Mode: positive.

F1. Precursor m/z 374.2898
311.2212,100 (C18H31O4+ loss of C2H9NO) | 293.2108,62 (C18H29O3+ loss of C2H11NO2) | 211.1690,61 (C13H23O2+) | 193.1587,35 (C13H21O+) | 125.0960,25 (C8H13O+) | 155.1066,25 (C9H15O2+) | 374.2896,23 (C20H40NO5+ precursor) | 127.1115,23 (C8H15O+) | 275.2005,22 (C18H27O2+ loss of C2H13NO3) | 107.0854,20 (C8H11+)
Assignment: Tentative composition C20H40NO5+. This scan alone may not settle the call. Retention time: 4.2 min.

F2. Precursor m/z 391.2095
391.2084,100 (C20H32NaO6+ precursor) | 149.0232,79 (C8H5O3+) | 71.0855,12 (C5H11+) | 251.1251,11 (C12H20NaO4+) | 167.0337,10 (C8H7O4+) | 57.0701,9 (C4H9+) | 373.1983,5 (C20H30NaO5+ loss of H2O) | 99.0440,4 (C5H7O2+) | 150.0266,3 | 333.1664,3
Assignment: Tentative composition C20H32NaO6+. Retention time: 4.2 min.

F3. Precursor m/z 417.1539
167.0701,100 (C9H11O3+) | 181.0493,44 (C9H9O4+) | 417.1529,32 (C22H25O8+ precursor) | 173.0595,18 (C11H9O2+) | 191.0700,17 (C11H11O3+) | 387.1432,13 (C21H23O7+ loss of CH2O) | 233.0804,11 (C13H13O4+) | 99.0439,10 (C5H7O2+) | 168.0736,6 | 205.0856,5 (C12H13O3+)
Assignment: Tentatively Ciwujiatone, COc1cc(C(=O)C2COC(c3cc(OC)c(O)c(OC)c3)C2CO)cc(OC)c1O (C22H26O9, [M+H-H2O]+). Class: Furanoid lignans. Retention time: 4.2 min.
Possible structures for C22H26O9 [M+H-H2O]+ (probability): 57% Ciwujiatone, COc1cc(C(=O)C2COC(c3cc(OC)c(O)c(OC)c3)C2CO)cc(OC)c1O | 3% COc1cc(C2OCC3C2COC3(O)c2cc(OC)c(O)c(OC)c2)cc(OC)c1O (in silico) | 40% something else

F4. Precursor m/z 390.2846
271.1900,100 (C15H27O4+) | 390.2887,40 (C20H40NO6+ precursor) | 149.0231,36 (C8H5O3+) | 272.1934,11 | 71.0855,6 (C5H11+) | 81.0698,5 (C6H9+) | 57.0701,4 (C4H9+) | 167.0336,4 (C8H7O4+) | 95.0854,4 | 107.0854,4
Assignment: Tentative composition C20H40NO6+. This scan alone may not settle the call. Retention time: 4.3 min.

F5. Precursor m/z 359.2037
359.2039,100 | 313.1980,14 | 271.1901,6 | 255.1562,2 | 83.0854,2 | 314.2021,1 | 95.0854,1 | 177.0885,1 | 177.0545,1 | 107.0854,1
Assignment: Neutral losses: CH2O2 to 313.1980. Fragments with one fitting formula: 107.0854 C8H11+, 95.0854 C7H11+, 83.0854 C6H11+. Candidate ion formulas, none certain: C16H32NaO7+, score 0.23. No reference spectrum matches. Retention time: 4.3 min.

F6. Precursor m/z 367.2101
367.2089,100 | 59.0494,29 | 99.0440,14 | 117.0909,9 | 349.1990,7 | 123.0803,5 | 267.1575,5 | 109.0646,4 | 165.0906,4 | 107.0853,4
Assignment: Neutral losses: H2O to 349.1990. Candidate ion formulas, none certain: C20H31O6+, score 0.68. Assuming C20H31O6+: main product ions: 165.0906 C10H13O2+, 123.0803 C8H11O+, 117.0909 C6H13O2+, 109.0646 C7H9O+, 107.0853 C8H11+, 99.0440 C5H7O2+, 59.0494 C3H7O+. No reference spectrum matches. Retention time: 4.3 min.

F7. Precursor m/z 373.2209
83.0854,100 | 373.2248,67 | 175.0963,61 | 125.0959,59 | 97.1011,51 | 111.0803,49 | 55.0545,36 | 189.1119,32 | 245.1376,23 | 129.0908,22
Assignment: Candidate ion formulas, none certain: C19H33O7+, score 0.88. The first would be C19H32O7 as [M+H]+. Assuming C19H33O7+: fragments: 245.1376 C12H21O5+, 189.1119 C9H17O4+, 175.0963 C8H15O4+, 129.0908 C7H13O2+, 125.0959 C8H13O+, 111.0803 C7H11O+, 97.1011 C7H13+, 83.0854 C6H11+, 55.0545 C4H7+. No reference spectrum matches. Retention time: 4.3 min.

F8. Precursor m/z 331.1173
331.1170,100 (C18H19O6+ precursor) | 212.2006,38 | 137.0596,8 (C8H9O2+) | 211.0751,8 (C14H11O2+) | 271.0960,7 (C16H15O4+ loss of C2H4O2) | 183.0802,5 (C13H11O+) | 315.0858,5 (C17H15O6+ loss of CH4) | 149.0596,5 (C9H9O2+) | 209.1167,5 | 238.0621,4 (C15H10O3+•)
Assignment: Likely formula C18H18O6 ([M+H]+, ion C18H19O6+). This scan alone may not settle the call. Retention time: 4.3 min.

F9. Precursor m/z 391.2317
149.0231,100 (C8H5O3+) | 177.0881,33 | 207.0987,29 | 83.0854,25 (C6H11+) | 373.2251,23 | 175.0964,23 (C8H15O4+) | 125.0960,22 (C8H13O+) | 245.1376,17 (C12H21O5+) | 71.0855,16 (C5H11+) | 111.0803,15 (C7H11O+)
Assignment: Tentative composition C19H35O8+. Retention time: 4.4 min.

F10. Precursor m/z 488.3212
215.1275,100 (C11H19O4+) | 229.1432,94 (C12H21O4+) | 488.3215,67 (C25H46NO8+ precursor) | 89.0596,9 (C4H9O2+) | 125.0960,7 (C8H13O+) | 230.1466,7 | 216.1308,6 | 97.1011,5 (C7H13+) | 121.1010,5 (C9H13+) | 133.0858,5 (C6H13O3+)
Assignment: Tentative composition C25H46NO8+. Another ion of the same compound would help confirm this. Retention time: 4.4 min.

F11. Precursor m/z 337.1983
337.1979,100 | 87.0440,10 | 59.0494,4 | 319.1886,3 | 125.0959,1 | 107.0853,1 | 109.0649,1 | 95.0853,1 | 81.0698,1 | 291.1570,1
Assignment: Neutral losses: H2O to 319.1886, C2H6O to 291.1570. Candidate ion formulas, none certain: C17H30NaO5+, score 0.52. The first would be C17H30O5 as [M+Na]+. Assuming C17H30NaO5+: fragments: 319.1886 C17H28NaO4+, 291.1570 C15H24NaO4+, 125.0959 C8H13O+, 109.0649 C7H9O+, 107.0853 C8H11+, 95.0853 C7H11+, 87.0440 C4H7O2+, 81.0698 C6H9+, 59.0494 C3H7O+. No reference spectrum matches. Retention time: 4.4 min.

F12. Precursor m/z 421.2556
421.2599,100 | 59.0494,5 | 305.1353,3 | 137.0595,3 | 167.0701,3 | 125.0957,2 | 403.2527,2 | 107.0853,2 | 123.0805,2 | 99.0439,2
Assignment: Fragments with one fitting formula: 125.0957 C8H13O+, 123.0805 C8H11O+, 107.0853 C8H11+, 99.0439 C5H7O2+, 59.0494 C3H7O+. Candidate ion formulas, none certain: C22H38NaO6+, score 0.10. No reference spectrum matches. Retention time: 4.4 min.

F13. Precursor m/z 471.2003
309.1480,100 (C20H21O3+) | 137.0596,14 (C8H9O2+) | 162.0673,12 (C10H10O2+•) | 310.1513,11 | 161.0595,10 (C10H9O2+) | 133.0647,9 (C9H9O+) | 235.0750,8 (C16H11O2+) | 107.0490,8 (C7H7O+) | 59.0494,8 (C3H7O+) | 277.1221,7 (C19H17O2+)
Assignment: Tentative composition C26H31O8+. Retention time: 4.4 min.

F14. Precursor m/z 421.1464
421.1459,100 (C19H26NaO9+ precursor) | 59.0494,5 (C3H7O+) | 167.0701,3 (C9H11O3+) | 305.1357,3 (C15H22NaO5+) | 137.0595,3 (C8H9O2+) | 125.0961,2 (C8H13O+) | 107.0853,2 (C8H11+) | 81.0698,2 (C6H9+) | 89.0597,2 (C4H9O2+) | 403.2518,2
Assignment: Likely formula C19H26O9 ([M+Na]+, ion C19H26NaO9+). Retention time: 4.4 min.

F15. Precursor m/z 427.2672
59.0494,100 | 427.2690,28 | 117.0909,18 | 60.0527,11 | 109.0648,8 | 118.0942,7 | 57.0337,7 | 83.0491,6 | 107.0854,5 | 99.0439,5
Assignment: Fragments with one fitting formula: 117.0909 C6H13O2+, 109.0648 C7H9O+, 83.0491 C5H7O+, 59.0494 C3H7O+, 57.0337 C3H5O+. Candidate ion formulas, none certain: C23H39O7+, score 0.15. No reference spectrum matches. Retention time: 4.4 min.

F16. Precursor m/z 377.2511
359.2428,100 (C19H35O6+ loss of H2O) | 125.0960,94 (C8H13O+) | 217.1431,89 (C11H21O4+) | 97.1011,71 (C7H13+) | 107.0854,35 (C8H11+) | 143.1066,33 (C8H15O2+) | 55.0545,26 (C4H7+) | 83.0854,23 (C6H11+) | 79.0542,18 (C6H7+) | 81.0698,16 (C6H9+)
Assignment: Tentative composition C19H37O7+. Retention time: 4.4 min.

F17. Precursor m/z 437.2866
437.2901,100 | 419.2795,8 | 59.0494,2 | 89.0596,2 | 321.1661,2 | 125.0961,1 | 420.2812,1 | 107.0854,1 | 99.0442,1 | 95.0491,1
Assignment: Fragments with one fitting formula: 125.0961 C8H13O+, 107.0854 C8H11+, 99.0442 C5H7O2+, 95.0491 C6H7O+, 89.0596 C4H9O2+, 59.0494 C3H7O+. Often a marker: 89.0596 (polyethylene glycol unit); isomers are possible. Formula: undetermined. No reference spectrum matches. Retention time: 4.5 min.

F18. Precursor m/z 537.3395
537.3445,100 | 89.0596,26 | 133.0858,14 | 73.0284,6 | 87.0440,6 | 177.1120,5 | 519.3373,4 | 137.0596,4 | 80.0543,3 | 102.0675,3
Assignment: Fragments with one fitting formula: 137.0596 C8H9O2+, 133.0858 C6H13O3+, 89.0596 C4H9O2+, 87.0440 C4H7O2+, 73.0284 C3H5O2+. Often a marker: 133.0858 (polyethylene glycol unit), 89.0596 (polyethylene glycol unit); isomers are possible. Candidate ion formulas, none certain: C28H50NaO8+, score 0.16. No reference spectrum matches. Retention time: 4.5 min.

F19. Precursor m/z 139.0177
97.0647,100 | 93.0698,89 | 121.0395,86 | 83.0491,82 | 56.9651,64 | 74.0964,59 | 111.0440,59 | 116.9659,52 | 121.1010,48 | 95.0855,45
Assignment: Formula: undetermined. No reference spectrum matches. Retention time: 4.5 min.

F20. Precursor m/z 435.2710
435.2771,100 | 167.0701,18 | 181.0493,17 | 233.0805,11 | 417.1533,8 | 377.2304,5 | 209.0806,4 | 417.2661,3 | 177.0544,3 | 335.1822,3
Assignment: Candidate ion formulas, none certain: C23H40NaO6+, score 0.11. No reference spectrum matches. Retention time: 4.5 min.

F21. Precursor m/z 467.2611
251.1251,100 (C12H20NaO4+) | 467.2611,53 (C23H40NaO8+ precursor) | 293.1356,16 (C14H22NaO5+) | 265.1407,14 (C13H22NaO4+) | 309.1666,10 (C15H26NaO5+) | 351.1784,9 (C17H28NaO6+) | 233.1144,8 (C12H18NaO3+) | 252.1286,8 | 123.0416,7 (C5H8NaO2+) | 167.0677,7 (C7H12NaO3+)
Assignment: Likely formula C23H40O8 ([M+Na]+, ion C23H40NaO8+). This scan alone may not settle the call. Retention time: 4.5 min.

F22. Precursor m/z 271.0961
271.0961,100 (C16H15O4+ precursor) | 211.0751,37 (C14H11O2+ loss of C2H4O2) | 183.0803,33 (C13H11O+ loss of C3H4O3) | 165.0697,26 (C13H9+) | 221.0594,12 (C15H9O2+ loss of CH6O2) | 193.0639,12 (C14H9O+ loss of C2H6O3) | 119.0490,9 (C8H7O+) | 239.0700,8 (C15H11O3+ loss of CH4O) | 153.0697,7 (C12H9+) | 155.0853,7 (C12H11+)
Assignment: [M+H]+ of C16H14O4; a weak lead is COc1cc(C=Cc2ccc(O)c(C=O)c2)ccc1O or something close to it. Retention time: 4.5 min.
Possible structures for C16H14O4 [M+H]+ (probability): 12% COc1cc(C=Cc2ccc(O)c(C=O)c2)ccc1O | 5% COc1cc(C=Cc2ccc(O)cc2)cc(C=O)c1O (in silico) | 83% something else

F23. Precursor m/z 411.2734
125.0960,100 (C8H13O+) | 107.0854,57 (C8H11+) | 59.0494,54 (C3H7O+) | 85.0647,44 (C5H9O+) | 143.1066,40 (C8H15O2+) | 99.0440,37 (C5H7O2+) | 223.1304,33 | 71.0491,33 (C4H7O+) | 123.0803,29 (C8H11O+) | 109.0647,26 (C7H9O+)
Assignment: Likely formula C23H38O6 ([M+H]+, ion C23H39O6+). Retention time: 4.5 min.

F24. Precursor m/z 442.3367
59.0494,100 (C3H7O+) | 117.0909,50 (C6H13O2+) | 175.1327,23 (C9H19O3+) | 57.0337,11 (C3H5O+) | 233.1744,8 (C12H25O4+) | 425.3104,8 (C21H45O8+ loss of NH3) | 115.0752,5 (C6H11O2+) | 99.0803,3
Assignment: [M+NH4]+ of C21H44O8, probably PPG (7), CC(O)COC(C)COC(C)COC(C)COC(C)COC(C)COC(C)CO. Retention time: 4.5 min.
Possible structures for C21H44O8 [M+NH4]+ (probability): 86% PPG (7), CC(O)COC(C)COC(C)COC(C)COC(C)COC(C)COC(C)CO | 3% CC(O)COCC(C)OCC(C)OCC(C)OCC(C)OCC(C)OCC(C)O | 11% something else

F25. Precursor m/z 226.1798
226.1798,100 (C13H24NO2+ precursor) | 180.1744,56 (C12H22N+ loss of CH2O2) | 163.1479,26 (C12H19+ loss of CH5NO2) | 167.0700,22 | 81.0698,19 (C6H9+) | 83.0854,18 (C6H11+) | 95.0854,16 (C7H11+) | 107.0854,14 (C8H11+) | 97.1011,13 (C7H13+) | 121.1011,12 (C9H13+)
Assignment: Tentative composition C13H24NO2+. Retention time: 4.5 min.

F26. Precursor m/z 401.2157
83.0854,100 (C6H11+) | 401.2159,78 (C20H33O8+ precursor) | 125.0960,73 (C8H13O+) | 175.0964,62 (C8H15O4+) | 97.1011,59 (C7H13+) | 189.1120,55 (C9H17O4+) | 111.0804,49 (C7H11O+) | 227.1275,32 (C12H19O4+) | 55.0545,29 (C4H7+) | 213.1119,29 (C11H17O4+)
Assignment: Tentative composition C20H33O8+. Retention time: 4.5 min.

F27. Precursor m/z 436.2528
245.1381,100 (C12H21O5+) | 231.1224,100 (C11H19O5+) | 227.1276,83 (C12H19O4+) | 401.2166,76 (C20H33O8+ loss of H2O + NH3) | 213.1119,66 (C11H17O4+) | 189.1120,53 (C9H17O4+) | 175.0965,49 (C8H15O4+) | 125.0960,42 (C8H13O+) | 83.0854,28 (C6H11+) | 383.2061,26 (C20H31O7+ loss of 2 H2O + NH3)
Assignment: Tentative composition C20H38NO9+. Retention time: 4.5 min.

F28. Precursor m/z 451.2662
451.2667,100 (C23H40NaO7+ precursor) | 335.1825,34 (C17H28NaO5+) | 309.1668,24 (C15H26NaO5+) | 251.1251,16 (C12H20NaO4+) | 393.2246,10 (C20H34NaO6+ loss of C3H6O) | 291.1565,7 (C15H24NaO4+) | 433.2578,6 | 137.0596,6 (C8H9O2+) | 336.1859,4 | 377.1927,4 (C19H30NaO6+ loss of C4H10O)
Assignment: Tentative composition C23H40NaO7+. This scan alone may not settle the call. Retention time: 4.5 min.

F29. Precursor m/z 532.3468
215.1276,100 (C11H19O4+) | 243.1589,90 (C13H23O4+) | 532.3502,66 (C27H50NO9+ precursor) | 229.1431,20 (C12H21O4+) | 125.0959,10 (C8H13O+) | 59.0494,7 (C3H7O+) | 244.1620,6 | 107.0854,6 (C8H11+) | 89.0597,6 (C4H9O2+) | 135.1168,5 (C10H15+)
Assignment: Likely formula C27H46O9 ([M+NH4]+, ion C27H50NO9+). Retention time: 4.6 min.

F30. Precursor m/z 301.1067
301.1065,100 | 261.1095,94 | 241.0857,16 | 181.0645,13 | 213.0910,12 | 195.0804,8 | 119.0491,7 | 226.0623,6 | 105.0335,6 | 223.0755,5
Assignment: Ion formula C17H17O5+; adduct and structure open. Retention time: 4.6 min.

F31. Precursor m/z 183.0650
123.0440,100 (C7H7O2+ loss of C2H4O2) | 95.0491,53 (C6H7O+ loss of C3H4O3) | 155.0702,42 (C8H11O3+ loss of CO) | 165.0909,34 | 125.0597,28 (C7H9O2+ loss of C2H2O2) | 123.0803,25 | 137.0961,23 | 140.0467,21 (C7H8O3+•) | 113.9637,17 | 95.0854,16 (C7H11+ loss of C2O4)
Assignment: [M+H]+ of C9H10O4; a weak lead is Syringaldehyde, COc1cc(C=O)cc(OC)c1O or something close to it. Retention time: 4.6 min.
Possible structures for C9H10O4 [M+H]+ (probability): 35% Syringaldehyde, COc1cc(C=O)cc(OC)c1O | 5% COC(=O)C12C=CC(C=CC1)OO2 | 4% 2-hydroxy-3,4-dimethoxybenzaldehyde, COc1ccc(C=O)c(O)c1OC | 3% 4-Hydroxy-2,6-dimethoxybenzaldehyde, COc1cc(O)cc(OC)c1C=O | 53% something else

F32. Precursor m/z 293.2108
293.2111,100 (C18H29O3+ precursor) | 275.2003,61 (C18H27O2+ loss of H2O) | 151.1117,51 (C10H15O+) | 147.1167,47 (C11H15+) | 107.0854,45 (C8H11+) | 99.0440,42 (C5H7O2+) | 149.0961,41 (C10H13O+) | 95.0855,41 (C7H11+) | 183.1015,40 (C10H15O3+) | 123.0803,36 (C8H11O+)
Assignment: Ion formula C18H29O3+; adduct and structure open. This scan alone may not settle the call. Retention time: 4.6 min.

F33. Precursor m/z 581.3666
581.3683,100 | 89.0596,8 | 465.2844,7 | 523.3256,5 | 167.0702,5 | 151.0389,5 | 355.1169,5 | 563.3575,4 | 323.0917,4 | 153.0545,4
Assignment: Neutral losses: H2O to 563.3575. Fragments with one fitting formula: 167.0702 C9H11O3+, 153.0545 C8H9O3+, 89.0596 C4H9O2+. Often a marker: 89.0596 (polyethylene glycol unit); isomers are possible. Formula: undetermined. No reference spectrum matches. Retention time: 4.6 min.

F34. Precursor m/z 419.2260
227.1275,100 (C12H19O4+) | 213.1119,86 (C11H17O4+) | 401.2165,85 (C20H33O8+ loss of H2O) | 175.0965,54 (C8H15O4+) | 125.0960,54 (C8H13O+) | 189.1121,53 (C9H17O4+) | 83.0854,51 (C6H11+) | 245.1381,41 (C12H21O5+) | 231.1225,40 (C11H19O5+) | 167.0701,34 (C9H11O3+)
Assignment: Tentative composition C20H35O9+. Retention time: 4.6 min.

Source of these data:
Source given for the study: built environment
Acquired on: Q Exactive
Study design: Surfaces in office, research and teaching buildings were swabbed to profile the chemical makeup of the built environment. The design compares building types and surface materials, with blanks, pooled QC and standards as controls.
Method: C18 positive ESI Q Exactive Plus
Extract: 50% ethanol
Material: linoleum surface swab
Setting: office building
Surface location: floor_addIfOfficeOrLab
Project: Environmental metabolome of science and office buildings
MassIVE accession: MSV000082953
